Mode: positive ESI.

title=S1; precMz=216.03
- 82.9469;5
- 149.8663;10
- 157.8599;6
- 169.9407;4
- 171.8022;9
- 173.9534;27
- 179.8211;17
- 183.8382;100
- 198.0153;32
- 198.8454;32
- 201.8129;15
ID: Reads as inorganic or metal-containing ion. Estimated probability 0.65. Eluted at 0.8 min.

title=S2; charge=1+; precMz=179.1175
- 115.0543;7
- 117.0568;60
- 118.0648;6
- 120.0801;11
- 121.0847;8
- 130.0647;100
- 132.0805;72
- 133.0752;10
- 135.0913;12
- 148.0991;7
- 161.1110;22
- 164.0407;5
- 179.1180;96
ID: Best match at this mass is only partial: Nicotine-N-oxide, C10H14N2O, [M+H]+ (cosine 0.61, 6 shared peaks). Eluted at 1.4 min.

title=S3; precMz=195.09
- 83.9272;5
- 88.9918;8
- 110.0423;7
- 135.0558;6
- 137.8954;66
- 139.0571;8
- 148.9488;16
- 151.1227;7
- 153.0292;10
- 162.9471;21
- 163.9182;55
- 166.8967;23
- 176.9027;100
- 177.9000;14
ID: Unknown. Eluted at 3.9 min.

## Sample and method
MS platform: LTQ Orbitrap XL
Study design: Non-target screening of polar organic contaminants in Swiss wastewater effluent using high resolution MS/MS.
Preparation in this study: LC-HRMS/MS on LTQ Orbitrap XL, positive electrospray ionization mode.
Method: positive mode, LTQ Orbitrap XL
Material: wastewater effluent
Dataset: Characterising Swiss Wastewater with HR-MS/MS 2014
MassIVE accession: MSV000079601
